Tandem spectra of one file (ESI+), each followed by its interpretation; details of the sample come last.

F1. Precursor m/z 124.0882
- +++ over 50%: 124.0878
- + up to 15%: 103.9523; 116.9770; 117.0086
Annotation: Best ion formula, uncertain: C6H10N3+. This scan alone may not settle the call. It comes off at 11.3 min.

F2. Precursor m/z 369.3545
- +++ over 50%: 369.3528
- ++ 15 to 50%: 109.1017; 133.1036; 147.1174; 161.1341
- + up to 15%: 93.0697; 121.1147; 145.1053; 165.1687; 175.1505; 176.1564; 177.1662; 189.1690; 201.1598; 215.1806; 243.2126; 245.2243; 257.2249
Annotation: Best ion formula, uncertain: C27H45+. It comes off at 11.3 min.

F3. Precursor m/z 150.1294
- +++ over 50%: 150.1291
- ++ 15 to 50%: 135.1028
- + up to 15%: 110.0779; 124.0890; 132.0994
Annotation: Best ion formula, uncertain: C10H16N+. It comes off at 11.4 min.

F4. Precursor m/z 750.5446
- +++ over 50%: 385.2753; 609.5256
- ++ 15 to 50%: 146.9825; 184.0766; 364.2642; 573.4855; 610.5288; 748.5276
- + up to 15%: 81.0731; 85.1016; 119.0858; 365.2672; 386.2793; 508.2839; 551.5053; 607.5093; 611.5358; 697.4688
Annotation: Ion formula C43H77NO7P+; adduct and structure open. It comes off at 11.5 min.

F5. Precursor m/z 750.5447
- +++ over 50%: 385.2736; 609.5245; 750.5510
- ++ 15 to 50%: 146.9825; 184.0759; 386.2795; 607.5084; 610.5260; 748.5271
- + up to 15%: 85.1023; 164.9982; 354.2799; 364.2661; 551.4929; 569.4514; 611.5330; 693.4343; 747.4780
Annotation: Ion formula C43H77NO7P+; adduct and structure open. It comes off at 11.5 min.

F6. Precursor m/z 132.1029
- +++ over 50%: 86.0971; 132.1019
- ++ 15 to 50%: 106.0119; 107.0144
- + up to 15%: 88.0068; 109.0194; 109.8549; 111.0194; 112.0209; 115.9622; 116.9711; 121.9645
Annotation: Ion formula C6H14NO2+; adduct and structure open. This scan alone may not settle the call. It comes off at 11.5 min.

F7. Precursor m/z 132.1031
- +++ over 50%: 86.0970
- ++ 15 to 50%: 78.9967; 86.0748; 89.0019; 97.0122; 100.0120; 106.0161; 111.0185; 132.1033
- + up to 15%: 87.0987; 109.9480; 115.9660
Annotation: C6H14NO2+; most likely C6H13NO2 as [M+H]+. No structure assigned. Much of the strong signal is not assigned to this ion. It comes off at 11.6 min.

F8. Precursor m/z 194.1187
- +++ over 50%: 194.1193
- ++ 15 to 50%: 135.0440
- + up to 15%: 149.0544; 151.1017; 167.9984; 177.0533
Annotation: Ion formula C11H16NO2+; adduct and structure open. This scan alone may not settle the call. It comes off at 11.6 min.

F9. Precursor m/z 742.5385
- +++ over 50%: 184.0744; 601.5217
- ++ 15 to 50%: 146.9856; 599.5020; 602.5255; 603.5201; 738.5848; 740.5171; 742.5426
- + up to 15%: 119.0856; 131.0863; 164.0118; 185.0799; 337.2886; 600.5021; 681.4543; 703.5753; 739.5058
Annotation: Best ion formula, uncertain: C41H77NO8P+. It comes off at 11.6 min.
Peak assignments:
  119.0856 C9H11+
  131.0863 C10H11+
  146.9856 C4H4O4P+
  164.0118 C4H7NO4P+
  184.0744 C5H15NO4P+
  337.2886 C18H42O3P+
  600.5021 C38H66NO4+
  601.5217 C39H69O4+
  742.5426 C41H77NO8P+ precursor

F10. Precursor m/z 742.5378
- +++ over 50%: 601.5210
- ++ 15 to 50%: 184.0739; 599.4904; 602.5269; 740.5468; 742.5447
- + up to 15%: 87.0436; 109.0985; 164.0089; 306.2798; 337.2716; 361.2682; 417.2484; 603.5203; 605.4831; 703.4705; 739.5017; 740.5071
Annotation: Best ion formula, uncertain: C41H77NO8P+. It comes off at 11.6 min.
Peak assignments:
  184.0739 C5H15NO4P+
  306.2798 C20H36NO+
  601.5210 C39H69O4+
  742.5447 C41H77NO8P+ precursor

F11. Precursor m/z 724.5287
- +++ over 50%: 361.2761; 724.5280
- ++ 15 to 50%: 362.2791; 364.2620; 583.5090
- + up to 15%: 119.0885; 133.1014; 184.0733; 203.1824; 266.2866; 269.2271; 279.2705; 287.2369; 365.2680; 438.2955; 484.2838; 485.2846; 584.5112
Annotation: Tentatively the lipid PE O-36:5 (C41H74NO7P, [M+H]+). It comes off at 11.6 min.
Peak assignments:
  266.2866 C18H36N+
  279.2705 C19H35O+
  361.2761 C23H37O3+
  364.2620 C18H39NO4P+
  484.2838 C25H43NO6P+
  724.5280 C41H75NO7P+ precursor

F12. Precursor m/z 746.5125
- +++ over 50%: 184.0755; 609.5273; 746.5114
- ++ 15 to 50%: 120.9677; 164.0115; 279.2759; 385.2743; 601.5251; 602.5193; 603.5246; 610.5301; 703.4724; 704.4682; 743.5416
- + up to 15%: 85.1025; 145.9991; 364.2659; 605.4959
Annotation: Best ion formula, uncertain: C41H74NNaO7P+. Class: Glycerophospholipids. This scan alone may not settle the call. It comes off at 11.6 min.
Peak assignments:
  85.1025 C6H13+
  145.9991 C2H6NNaO3P+
  601.5251 C39H69O4+
  609.5273 C39H70NaO3+
  703.4724 C39H69NaO7P+ loss of C2H5N
  704.4682 C38H68NNaO7P+ loss of C3H6
  746.5114 C41H74NNaO7P+ precursor

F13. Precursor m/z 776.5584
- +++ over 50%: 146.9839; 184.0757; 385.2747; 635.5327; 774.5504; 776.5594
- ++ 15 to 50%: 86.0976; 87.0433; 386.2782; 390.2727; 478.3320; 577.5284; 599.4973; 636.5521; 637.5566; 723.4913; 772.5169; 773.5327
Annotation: Best ion formula, uncertain: C45H79NO7P+. This scan alone may not settle the call. It comes off at 11.6 min.
Peak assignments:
  86.0976 C5H12N+
  184.0757 C5H15NO4P+
  478.3320 C24H49NO6P+
  577.5284 C40H67NO+•
  636.5521 C39H75NO3P+
  776.5594 C45H79NO7P+ precursor

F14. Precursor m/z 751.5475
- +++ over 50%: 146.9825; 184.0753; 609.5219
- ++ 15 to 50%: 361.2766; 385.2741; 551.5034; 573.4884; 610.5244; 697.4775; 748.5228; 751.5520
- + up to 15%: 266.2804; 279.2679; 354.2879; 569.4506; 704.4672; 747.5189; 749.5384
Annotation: Best ion formula, uncertain: C43H77NO7P+. The selected precursor is its M+1 isotope peak. It comes off at 11.7 min.

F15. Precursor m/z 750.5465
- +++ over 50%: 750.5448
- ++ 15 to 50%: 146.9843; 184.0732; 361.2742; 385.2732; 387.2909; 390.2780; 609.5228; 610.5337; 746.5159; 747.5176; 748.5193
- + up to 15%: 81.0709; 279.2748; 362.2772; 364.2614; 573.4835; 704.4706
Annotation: Ion formula C43H77NO7P+; adduct and structure open. It comes off at 11.8 min.

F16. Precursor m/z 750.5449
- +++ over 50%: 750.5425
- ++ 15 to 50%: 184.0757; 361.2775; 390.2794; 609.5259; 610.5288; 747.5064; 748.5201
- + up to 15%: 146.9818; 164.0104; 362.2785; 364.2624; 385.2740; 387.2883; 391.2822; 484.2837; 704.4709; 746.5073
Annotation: Mass differences fit C2H8NO4P to 609.5259. It comes off at 11.8 min.

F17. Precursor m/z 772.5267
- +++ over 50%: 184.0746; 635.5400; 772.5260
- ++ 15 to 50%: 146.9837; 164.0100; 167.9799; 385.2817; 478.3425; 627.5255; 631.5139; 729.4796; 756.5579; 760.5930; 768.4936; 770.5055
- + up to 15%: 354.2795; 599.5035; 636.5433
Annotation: Best ion formula, uncertain: C43H76NNaO7P+. Class: Glycerophospholipids. This ion alone may not settle the call. It comes off at 11.8 min.
Peak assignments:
  146.9837 C2H5NaO4P+
  164.0100 C2H8NNaO4P+
  599.5035 C37H68NaO4+
  635.5400 C41H72NaO3+
  729.4796 C40H69NNaO7P+•
  772.5260 C43H76NNaO7P+ precursor

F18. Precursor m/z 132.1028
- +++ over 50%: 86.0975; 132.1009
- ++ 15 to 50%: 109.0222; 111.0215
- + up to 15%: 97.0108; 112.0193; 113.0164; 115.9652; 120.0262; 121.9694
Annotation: Mass differences fit CH2O2 to 86.0975. By mass alone: 86.0975 C5H12N+. Possible markers: 86.0975 (leucine or isoleucine immonium). Ranked ion formulas (unconfirmed): C6H14NO2+ 0.29. It comes off at 11.8 min.

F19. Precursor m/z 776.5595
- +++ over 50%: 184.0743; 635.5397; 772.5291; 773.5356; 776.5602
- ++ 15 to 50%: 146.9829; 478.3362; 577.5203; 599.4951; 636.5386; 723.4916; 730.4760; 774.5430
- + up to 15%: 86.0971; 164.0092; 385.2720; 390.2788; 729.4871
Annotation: Ion formula C45H79NO7P+; adduct and structure open. This scan alone may not settle the call. It comes off at 11.8 min.

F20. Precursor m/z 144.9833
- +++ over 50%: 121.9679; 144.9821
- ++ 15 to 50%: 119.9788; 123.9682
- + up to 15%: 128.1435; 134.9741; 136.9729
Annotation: Reads as inorganic or metal-containing ion. It comes off at 11.8 min.

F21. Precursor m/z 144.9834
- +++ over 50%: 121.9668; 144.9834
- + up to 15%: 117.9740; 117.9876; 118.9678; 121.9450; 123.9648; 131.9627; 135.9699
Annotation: Reads as inorganic or metal-containing ion. It comes off at 11.8 min.

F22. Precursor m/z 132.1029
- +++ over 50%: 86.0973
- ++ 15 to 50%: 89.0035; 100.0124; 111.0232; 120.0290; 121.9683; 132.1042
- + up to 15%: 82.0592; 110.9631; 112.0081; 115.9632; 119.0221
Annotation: C6H14NO2+; most likely C6H13NO2 as [M+H]+. No structure assigned. It comes off at 11.8 min.

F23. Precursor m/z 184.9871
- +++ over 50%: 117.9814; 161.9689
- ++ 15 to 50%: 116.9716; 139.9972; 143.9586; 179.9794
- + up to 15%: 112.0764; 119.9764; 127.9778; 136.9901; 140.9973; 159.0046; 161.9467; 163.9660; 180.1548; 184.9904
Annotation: Reads as inorganic or metal-containing ion. It comes off at 11.9 min.

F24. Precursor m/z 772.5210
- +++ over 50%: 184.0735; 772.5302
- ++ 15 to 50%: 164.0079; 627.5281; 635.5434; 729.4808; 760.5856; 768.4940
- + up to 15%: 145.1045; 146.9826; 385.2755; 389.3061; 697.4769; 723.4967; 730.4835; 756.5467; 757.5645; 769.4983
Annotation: No confident match or formula. It comes off at 11.9 min.

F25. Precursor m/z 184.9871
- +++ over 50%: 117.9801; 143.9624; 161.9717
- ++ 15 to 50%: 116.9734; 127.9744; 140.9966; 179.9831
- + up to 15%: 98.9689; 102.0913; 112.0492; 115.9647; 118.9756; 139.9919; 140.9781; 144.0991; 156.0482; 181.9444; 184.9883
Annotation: Reads as inorganic or metal-containing ion. It comes off at 11.9 min.

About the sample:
Organism: Mus musculus
Instrument: Bruker impact HD (Q-TOF)
Preparation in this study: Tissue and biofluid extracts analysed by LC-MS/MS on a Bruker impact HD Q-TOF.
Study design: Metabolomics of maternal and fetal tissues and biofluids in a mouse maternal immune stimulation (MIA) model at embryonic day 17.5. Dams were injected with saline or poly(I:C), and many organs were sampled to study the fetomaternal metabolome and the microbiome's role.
Sample metadata: material: fetal brain; treatment: saline (vehicle control); time: embryonic day 17.5
Dataset: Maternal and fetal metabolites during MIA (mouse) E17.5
Tags: Microbiome, pregnancy, fetomaternal
